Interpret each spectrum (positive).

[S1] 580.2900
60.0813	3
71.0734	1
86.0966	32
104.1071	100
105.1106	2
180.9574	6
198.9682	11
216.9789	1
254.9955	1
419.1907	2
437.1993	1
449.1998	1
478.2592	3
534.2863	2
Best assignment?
Small ions: 104.1071 C5H14NO+, 86.0966 C5H12N+. Often a marker: 104.1071 (choline), 86.0966 (leucine or isoleucine immonium); isomers are possible. Candidate ion formulas, none certain: C28H47NNaO8S+ (96% of fragment height). RT 6.1 min.

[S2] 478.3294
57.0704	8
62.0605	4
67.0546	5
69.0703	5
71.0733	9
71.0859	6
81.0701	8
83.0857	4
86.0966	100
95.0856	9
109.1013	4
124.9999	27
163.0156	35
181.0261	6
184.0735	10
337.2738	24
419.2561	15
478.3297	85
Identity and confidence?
Probably LPC 16:0, C24H50NO7P, as [M+H-H2O]+. RT 6.1 min.
Annotated peaks: 57.0704 C4H9+; 67.0546 C5H7+; 69.0703 C5H9+; 71.0859 C5H11+; 81.0701 C6H9+; 83.0857 C6H11+; 86.0966 C5H12N+; 95.0856 C7H11+; 109.1013 C8H13+; 124.9999 C2H6O4P+; 163.0156 C5H8O4P+; 181.0261 C5H10O5P+; 184.0735 C5H15NO4P+; 337.2738 C21H37O3+; 419.2561 C21H40O6P+ (C3H9N lost); 478.3297 precursor

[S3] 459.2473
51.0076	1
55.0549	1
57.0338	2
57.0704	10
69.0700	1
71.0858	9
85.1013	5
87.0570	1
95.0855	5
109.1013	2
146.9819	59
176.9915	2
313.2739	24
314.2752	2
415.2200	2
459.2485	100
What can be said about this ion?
Best ion formula, uncertain: C21H41NaO7P+. RT 6.1 min.
Candidates for C21H41O7P [M+Na]+, with the chance of each: CCCCCCCCCCCCCCCC(=O)OCC(O)COP1(=O)OCCO1 (in silico) (0.12); not listed (0.88)
Annotated peaks: 57.0704 C4H9+; 71.0858 C5H11+; 85.1013 C6H13+; 95.0855 C7H11+; 146.9819 C2H5NaO4P+; 313.2739 C19H37O3+; 459.2485 precursor

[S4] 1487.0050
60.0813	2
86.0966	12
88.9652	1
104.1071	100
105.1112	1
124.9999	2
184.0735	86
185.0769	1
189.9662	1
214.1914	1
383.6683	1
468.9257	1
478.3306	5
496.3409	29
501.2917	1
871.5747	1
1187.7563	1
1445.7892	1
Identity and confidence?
Small ions: 104.1071 C5H14NO+, 86.0966 C5H12N+. Often a marker: 104.1071 (choline); isomers are possible. RT 6.2 min.

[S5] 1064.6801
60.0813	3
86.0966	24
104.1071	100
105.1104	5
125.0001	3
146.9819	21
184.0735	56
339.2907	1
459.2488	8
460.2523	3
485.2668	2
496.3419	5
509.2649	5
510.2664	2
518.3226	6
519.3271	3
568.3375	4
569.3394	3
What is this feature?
Small ions: 104.1071 C5H14NO+, 86.0966 C5H12N+. Often a marker: 104.1071 (choline); isomers are possible. RT 6.2 min.

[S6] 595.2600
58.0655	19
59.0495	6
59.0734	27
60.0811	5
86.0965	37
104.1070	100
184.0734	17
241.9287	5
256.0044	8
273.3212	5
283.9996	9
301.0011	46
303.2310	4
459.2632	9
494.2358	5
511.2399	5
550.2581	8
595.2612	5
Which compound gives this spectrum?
Small ions: 104.1070 C5H14NO+, 86.0965 C5H12N+, 59.0495 C3H7O+, 58.0655 C3H8N+. Often a marker: 104.1070 (choline); isomers are possible. RT 6.2 min.

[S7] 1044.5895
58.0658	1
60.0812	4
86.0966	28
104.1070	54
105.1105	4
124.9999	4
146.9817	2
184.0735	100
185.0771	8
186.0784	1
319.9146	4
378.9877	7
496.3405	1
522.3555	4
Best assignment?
Small ions: 104.1070 C5H14NO+, 86.0966 C5H12N+. Often a marker: 104.1070 (choline); isomers are possible. RT 6.2 min.

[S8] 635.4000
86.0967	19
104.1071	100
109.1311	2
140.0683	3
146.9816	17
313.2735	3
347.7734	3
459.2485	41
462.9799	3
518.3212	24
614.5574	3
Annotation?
Small ions: 104.1071 C5H14NO+, 86.0967 C5H12N+. Often a marker: 104.1071 (choline), 86.0967 (leucine or isoleucine immonium); isomers are possible. RT 6.2 min.

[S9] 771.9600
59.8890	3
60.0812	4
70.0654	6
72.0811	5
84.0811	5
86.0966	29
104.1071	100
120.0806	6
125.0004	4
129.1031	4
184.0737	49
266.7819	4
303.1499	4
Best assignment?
Small ions: 120.0806 C8H10N+, 104.1071 C5H14NO+, 86.0966 C5H12N+, 70.0654 C4H8N+. Often a marker: 104.1071 (choline); isomers are possible. RT 6.2 min.

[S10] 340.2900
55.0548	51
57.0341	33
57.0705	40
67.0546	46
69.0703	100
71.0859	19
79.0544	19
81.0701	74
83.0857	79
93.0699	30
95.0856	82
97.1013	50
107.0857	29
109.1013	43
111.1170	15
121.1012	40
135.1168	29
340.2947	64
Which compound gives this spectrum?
Small ions: 135.1168 C10H15+, 121.1012 C9H13+, 111.1170 C8H15+, 109.1013 C8H13+, 107.0857 C8H11+, 97.1013 C7H13+, 95.0856 C7H11+, 93.0699 C7H9+, 83.0857 C6H11+, 81.0701 C6H9+, 79.0544 C6H7+, 71.0859 C5H11+, 69.0703 C5H9+, 67.0546 C5H7+, 57.0705 C4H9+, 57.0341 C3H5O+, 55.0548 C4H7+. RT 6.2 min.

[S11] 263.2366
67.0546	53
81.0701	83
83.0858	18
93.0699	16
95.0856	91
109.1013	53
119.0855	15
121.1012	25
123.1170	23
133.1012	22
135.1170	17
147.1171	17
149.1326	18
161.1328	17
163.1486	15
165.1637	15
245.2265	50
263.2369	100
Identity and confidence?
Ion formula C18H31O+; adduct and structure open. RT 6.3 min.
Annotated peaks: 67.0546 C5H7+; 81.0701 C6H9+; 83.0858 C6H11+; 93.0699 C7H9+; 95.0856 C7H11+; 109.1013 C8H13+; 119.0855 C9H11+; 121.1012 C9H13+; 123.1170 C9H15+; 133.1012 C10H13+; 135.1170 C10H15+; 147.1171 C11H15+; 149.1326 C11H17+; 161.1328 C12H17+; 163.1486 C12H19+; 165.1637 C12H21+ (C6H10O lost); 245.2265 C18H29+ (H2O lost); 263.2369 precursor

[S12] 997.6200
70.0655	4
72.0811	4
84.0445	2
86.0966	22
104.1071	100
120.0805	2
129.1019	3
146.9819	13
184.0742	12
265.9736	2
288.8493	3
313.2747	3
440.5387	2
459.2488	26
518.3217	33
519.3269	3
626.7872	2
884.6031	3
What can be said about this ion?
Small ions: 104.1071 C5H14NO+, 86.0966 C5H12N+. Often a marker: 104.1071 (choline); isomers are possible. RT 6.3 min.

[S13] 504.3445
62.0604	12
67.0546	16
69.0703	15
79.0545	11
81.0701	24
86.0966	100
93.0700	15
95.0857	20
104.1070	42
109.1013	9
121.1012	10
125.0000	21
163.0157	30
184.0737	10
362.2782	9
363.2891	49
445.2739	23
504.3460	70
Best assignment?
Best ion formula, uncertain: C26H51NO6P+. RT 6.3 min.
Annotated peaks: 62.0604 C2H8NO+; 67.0546 C5H7+; 69.0703 C5H9+; 79.0545 C6H7+; 81.0701 C6H9+; 86.0966 C5H12N+; 93.0700 C7H9+; 95.0857 C7H11+; 104.1070 C5H14NO+; 109.1013 C8H13+; 121.1012 C9H13+; 125.0000 C2H6O4P+; 163.0157 C5H8O4P+; 184.0737 C5H15NO4P+; 363.2891 C23H39O3+; 504.3460 precursor

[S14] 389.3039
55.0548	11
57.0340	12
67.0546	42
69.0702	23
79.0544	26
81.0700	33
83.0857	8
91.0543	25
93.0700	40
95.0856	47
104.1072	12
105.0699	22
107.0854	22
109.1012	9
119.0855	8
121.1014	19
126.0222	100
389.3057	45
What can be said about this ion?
Best ion formula, uncertain: C25H41O3+. RT 6.3 min.
Annotated peaks: 55.0548 C4H7+; 57.0340 C3H5O+; 67.0546 C5H7+; 69.0702 C5H9+; 79.0544 C6H7+; 81.0700 C6H9+; 83.0857 C6H11+; 91.0543 C7H7+; 93.0700 C7H9+; 95.0856 C7H11+; 105.0699 C8H9+; 107.0854 C8H11+; 109.1012 C8H13+; 119.0855 C9H11+; 121.1014 C9H13+; 389.3057 precursor

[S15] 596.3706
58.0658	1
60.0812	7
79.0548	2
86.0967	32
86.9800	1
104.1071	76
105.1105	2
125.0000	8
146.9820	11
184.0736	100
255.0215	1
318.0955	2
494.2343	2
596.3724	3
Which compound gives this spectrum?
Tentatively the lipid LPC 24:6 (C32H54NO7P, [M+H]+). RT 6.3 min.
Annotated peaks: 60.0812 C3H10N+; 86.0967 C5H12N+; 104.1071 C5H14NO+; 125.0000 C2H6O4P+; 184.0736 C5H15NO4P+; 596.3724 precursor

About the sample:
Organism: Mus musculus
Instrument: Q Exactive
Extract: methanol-water (1:1)
Method: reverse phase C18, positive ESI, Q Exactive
Material: jejunum
Data set: ABX 3D Mouse Plates 1-16
